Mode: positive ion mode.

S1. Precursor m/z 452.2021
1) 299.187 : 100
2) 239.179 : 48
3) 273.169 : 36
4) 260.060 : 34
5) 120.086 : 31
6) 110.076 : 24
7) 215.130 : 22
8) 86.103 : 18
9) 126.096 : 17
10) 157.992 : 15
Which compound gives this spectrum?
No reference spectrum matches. Candidate ion formulas, none certain: C25H30N3O3S+, score 0.22. tR 214 s.

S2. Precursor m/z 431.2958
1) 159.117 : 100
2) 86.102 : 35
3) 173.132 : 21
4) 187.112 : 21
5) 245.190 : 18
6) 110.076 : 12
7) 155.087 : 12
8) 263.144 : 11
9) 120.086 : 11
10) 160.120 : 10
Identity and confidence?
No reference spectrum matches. No formula scored well. Small ions: 155.087 C12H11+. tR 222 s.

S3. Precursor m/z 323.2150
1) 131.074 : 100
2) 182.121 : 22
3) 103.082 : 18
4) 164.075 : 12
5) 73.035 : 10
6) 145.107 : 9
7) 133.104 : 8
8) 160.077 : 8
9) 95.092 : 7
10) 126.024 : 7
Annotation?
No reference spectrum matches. No formula scored well. tR 243 s.

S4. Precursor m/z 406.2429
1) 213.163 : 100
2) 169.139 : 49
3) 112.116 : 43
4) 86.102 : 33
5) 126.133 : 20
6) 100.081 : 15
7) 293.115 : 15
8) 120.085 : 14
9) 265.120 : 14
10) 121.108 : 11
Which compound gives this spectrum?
Ion formula probably C17H37NNaO8+. This ion alone may not settle the call. Much of the strong signal is not assigned to this ion. tR 250 s.

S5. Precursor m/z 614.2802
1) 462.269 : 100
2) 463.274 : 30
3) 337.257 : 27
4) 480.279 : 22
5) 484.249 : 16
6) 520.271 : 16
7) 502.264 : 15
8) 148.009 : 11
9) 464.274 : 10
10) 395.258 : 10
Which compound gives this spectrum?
Ion formula probably C33H41N3NaO7+. This ion alone may not settle the call. (p = 0.52). tR 250 s.
Fragment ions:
- 337.257 C24H33O+
- 462.269 C29H36NO4+

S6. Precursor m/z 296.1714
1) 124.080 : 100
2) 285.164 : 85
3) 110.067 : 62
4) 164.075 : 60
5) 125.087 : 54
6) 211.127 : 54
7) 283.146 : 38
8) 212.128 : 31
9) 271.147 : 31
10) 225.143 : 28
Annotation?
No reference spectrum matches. No formula scored well. tR 266 s.

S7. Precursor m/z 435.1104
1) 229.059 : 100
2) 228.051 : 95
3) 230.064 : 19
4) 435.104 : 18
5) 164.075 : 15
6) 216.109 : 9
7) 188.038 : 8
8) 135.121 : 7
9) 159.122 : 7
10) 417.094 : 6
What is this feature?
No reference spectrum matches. No formula scored well. tR 281 s.

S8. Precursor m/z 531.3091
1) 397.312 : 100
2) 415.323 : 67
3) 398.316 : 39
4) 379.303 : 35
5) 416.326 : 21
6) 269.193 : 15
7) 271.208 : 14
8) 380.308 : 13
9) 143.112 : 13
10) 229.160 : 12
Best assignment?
Ion formula probably C27H48O8P+. A better scan would help confirm this. tR 287 s.

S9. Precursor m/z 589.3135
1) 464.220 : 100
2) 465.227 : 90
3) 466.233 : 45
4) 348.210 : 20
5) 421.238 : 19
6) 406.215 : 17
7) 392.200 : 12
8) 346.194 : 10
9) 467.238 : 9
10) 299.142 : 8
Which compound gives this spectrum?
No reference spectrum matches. Candidate ion formulas, none certain: C31H45N2O9+, score 0.12. tR 293 s.

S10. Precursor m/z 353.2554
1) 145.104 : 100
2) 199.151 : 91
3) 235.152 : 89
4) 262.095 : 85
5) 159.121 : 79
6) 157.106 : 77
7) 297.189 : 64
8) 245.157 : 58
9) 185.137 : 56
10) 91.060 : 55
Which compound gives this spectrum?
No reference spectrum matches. Candidate ion formulas, none certain: C21H37O2S+, score 0.19. tR 310 s.

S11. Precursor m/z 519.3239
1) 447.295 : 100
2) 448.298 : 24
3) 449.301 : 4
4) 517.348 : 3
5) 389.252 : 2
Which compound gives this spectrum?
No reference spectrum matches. Candidate ion formulas, none certain: C32H43N2O4+, score 0.10. tR 311 s.

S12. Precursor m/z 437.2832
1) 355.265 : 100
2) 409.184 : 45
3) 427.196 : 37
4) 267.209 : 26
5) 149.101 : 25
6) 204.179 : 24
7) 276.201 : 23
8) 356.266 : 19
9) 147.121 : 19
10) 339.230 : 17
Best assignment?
Ion formula probably C27H42KO2+. This ion alone may not settle the call. Much of the strong signal is not assigned to this ion. tR 327 s.

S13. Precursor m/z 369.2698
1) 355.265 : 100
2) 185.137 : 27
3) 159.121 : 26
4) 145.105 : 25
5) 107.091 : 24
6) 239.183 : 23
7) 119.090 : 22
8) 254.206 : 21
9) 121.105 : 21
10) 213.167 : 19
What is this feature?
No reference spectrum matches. Candidate ion formulas, none certain: C19H37N4OS+, score 0.10. tR 333 s.

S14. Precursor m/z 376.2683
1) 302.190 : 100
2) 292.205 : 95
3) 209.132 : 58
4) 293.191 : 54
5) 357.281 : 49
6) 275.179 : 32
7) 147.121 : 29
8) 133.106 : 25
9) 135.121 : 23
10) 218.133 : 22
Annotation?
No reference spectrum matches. Candidate ion formulas, none certain: C26H34NO+, score 0.11. tR 348 s.

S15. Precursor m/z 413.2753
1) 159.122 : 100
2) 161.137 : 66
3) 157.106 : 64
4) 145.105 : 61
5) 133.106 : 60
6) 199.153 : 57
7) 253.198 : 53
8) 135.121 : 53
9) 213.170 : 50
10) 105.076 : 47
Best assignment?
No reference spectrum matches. Candidate ion formulas, none certain: C23H41O4S+, score 0.24. tR 354 s.

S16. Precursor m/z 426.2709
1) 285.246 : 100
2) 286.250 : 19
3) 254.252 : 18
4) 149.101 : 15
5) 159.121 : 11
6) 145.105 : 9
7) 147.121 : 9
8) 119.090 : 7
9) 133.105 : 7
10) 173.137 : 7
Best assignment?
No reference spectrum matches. Candidate ion formulas, none certain: C23H40NO4S+, score 0.15. tR 364 s.

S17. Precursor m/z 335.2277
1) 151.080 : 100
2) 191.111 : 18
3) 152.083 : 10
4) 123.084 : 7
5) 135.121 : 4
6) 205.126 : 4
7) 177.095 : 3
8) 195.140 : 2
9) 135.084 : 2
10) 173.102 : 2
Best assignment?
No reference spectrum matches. Candidate ion formulas, none certain: C17H35O4S+, score 0.58. The first would be C17H34O4S as [M+H]+. Assuming C17H35O4S+: fragment formulas: 191.111 C9H19O2S+, 151.080 C6H15O2S+. tR 365 s.

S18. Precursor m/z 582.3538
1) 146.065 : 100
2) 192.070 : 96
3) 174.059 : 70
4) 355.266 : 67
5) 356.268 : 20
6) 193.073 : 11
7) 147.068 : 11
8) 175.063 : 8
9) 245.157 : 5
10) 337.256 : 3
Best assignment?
Ion formula probably C30H50N3O6S+. The selected precursor is its M+2 isotope peak. (p = 0.55). tR 378 s.

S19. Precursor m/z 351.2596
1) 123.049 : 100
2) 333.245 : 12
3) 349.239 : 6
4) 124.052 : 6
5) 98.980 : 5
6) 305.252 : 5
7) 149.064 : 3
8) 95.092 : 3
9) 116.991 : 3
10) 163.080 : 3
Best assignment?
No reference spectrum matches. Candidate ion formulas, none certain: C18H39O4S+, score 0.70. The first would be C18H38O4S as [M+H]+. Assuming C18H39O4S+: fragments: 333.245 C18H37O3S+, 305.252 C17H37O2S+, 123.049 C4H11O2S+. tR 399 s.

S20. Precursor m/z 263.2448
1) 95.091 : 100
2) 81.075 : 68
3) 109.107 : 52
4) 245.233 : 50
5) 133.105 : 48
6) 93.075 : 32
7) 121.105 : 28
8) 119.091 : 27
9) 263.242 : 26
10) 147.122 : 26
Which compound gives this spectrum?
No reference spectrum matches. No formula scored well. Neutral losses: H2O to 245.233. tR 409 s.

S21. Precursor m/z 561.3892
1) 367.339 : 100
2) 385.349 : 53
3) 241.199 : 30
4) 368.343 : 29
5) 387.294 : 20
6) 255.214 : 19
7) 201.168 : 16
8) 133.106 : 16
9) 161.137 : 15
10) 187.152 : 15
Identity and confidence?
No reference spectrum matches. No formula scored well. tR 417 s.

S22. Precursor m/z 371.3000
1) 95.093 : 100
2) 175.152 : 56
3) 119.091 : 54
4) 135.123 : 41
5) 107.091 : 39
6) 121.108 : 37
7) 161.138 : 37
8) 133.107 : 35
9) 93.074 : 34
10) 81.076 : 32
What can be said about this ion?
Ion formula probably C25H39O2+. A better scan would help confirm this. tR 427 s.

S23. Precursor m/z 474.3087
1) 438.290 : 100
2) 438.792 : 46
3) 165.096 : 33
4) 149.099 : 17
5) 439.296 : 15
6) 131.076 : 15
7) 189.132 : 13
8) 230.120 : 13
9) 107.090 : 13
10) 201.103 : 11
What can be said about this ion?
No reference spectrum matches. No formula scored well. Neutral losses: 2 H2O to 438.290. tR 428 s.

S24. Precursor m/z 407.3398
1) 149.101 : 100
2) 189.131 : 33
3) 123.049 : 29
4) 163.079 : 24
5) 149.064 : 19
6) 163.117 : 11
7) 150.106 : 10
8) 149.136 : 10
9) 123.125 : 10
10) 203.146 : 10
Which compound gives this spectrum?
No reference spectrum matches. No formula scored well. tR 445 s.

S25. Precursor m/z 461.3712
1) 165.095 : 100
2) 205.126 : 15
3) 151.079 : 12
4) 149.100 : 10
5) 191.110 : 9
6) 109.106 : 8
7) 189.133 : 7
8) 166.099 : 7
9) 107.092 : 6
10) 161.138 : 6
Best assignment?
Ion formula probably C28H49N2O3+. Much of the strong signal is not assigned to this ion. tR 449 s.

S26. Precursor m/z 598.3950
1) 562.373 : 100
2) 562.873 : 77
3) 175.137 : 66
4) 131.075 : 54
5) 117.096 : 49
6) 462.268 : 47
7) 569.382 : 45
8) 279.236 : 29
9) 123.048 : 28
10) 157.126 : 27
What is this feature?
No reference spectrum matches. No formula scored well. Neutral losses: 2 H2O to 562.373. tR 452 s.

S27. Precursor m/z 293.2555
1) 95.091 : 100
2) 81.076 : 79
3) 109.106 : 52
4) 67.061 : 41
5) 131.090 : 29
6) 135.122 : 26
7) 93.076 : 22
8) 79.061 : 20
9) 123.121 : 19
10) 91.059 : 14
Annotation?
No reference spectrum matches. No formula scored well. tR 456 s.

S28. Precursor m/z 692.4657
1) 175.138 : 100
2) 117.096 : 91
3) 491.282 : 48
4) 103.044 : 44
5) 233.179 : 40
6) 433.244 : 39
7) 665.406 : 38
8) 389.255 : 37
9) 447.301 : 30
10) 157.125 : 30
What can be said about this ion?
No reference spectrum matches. No formula scored well. Small ions: 157.125 C9H17O2+. tR 507 s.

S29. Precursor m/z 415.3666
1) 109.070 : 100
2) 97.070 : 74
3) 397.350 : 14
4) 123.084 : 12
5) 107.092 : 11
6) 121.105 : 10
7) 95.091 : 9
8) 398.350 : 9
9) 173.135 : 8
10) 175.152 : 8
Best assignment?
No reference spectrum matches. No formula scored well. tR 510 s.

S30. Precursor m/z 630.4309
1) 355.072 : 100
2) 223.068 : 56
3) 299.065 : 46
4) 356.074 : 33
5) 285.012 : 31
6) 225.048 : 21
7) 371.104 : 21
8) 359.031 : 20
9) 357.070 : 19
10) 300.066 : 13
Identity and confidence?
Reads as siloxane background ion. (p = 0.95). tR 544 s.

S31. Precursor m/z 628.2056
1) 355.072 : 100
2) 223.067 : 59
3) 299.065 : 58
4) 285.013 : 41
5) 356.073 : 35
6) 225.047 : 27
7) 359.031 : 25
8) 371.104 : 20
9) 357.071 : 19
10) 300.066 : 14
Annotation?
Reads as siloxane background ion. A better scan would help confirm this. (p = 0.93). tR 545 s.

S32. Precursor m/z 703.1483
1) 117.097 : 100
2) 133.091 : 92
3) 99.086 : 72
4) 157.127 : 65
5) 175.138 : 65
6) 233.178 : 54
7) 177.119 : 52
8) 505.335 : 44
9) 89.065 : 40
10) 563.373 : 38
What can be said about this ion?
Reads as siloxane background ion. A better scan would help confirm this. (p = 0.93). tR 570 s.

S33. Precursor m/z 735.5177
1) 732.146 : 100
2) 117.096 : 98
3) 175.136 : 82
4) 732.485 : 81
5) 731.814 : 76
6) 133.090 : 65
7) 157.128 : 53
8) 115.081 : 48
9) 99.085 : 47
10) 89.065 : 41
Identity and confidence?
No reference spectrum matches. No formula scored well. tR 579 s.

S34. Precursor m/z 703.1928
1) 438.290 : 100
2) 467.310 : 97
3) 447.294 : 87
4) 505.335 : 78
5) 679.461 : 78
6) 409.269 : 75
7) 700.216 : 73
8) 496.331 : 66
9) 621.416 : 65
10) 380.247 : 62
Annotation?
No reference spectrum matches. No formula scored well. tR 691 s.

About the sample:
Organism or sample type: Mus musculus
Acquired on: impact
Sample: latitude and longitude as deposited: 32.84 N, 117.26 W; time: day 21 post-infection; treatment: uninfected control; method: LC-MS C18 positive ESI, maXis Impact; infection phase: post; health: healthy; material: feces; extract: 50% methanol
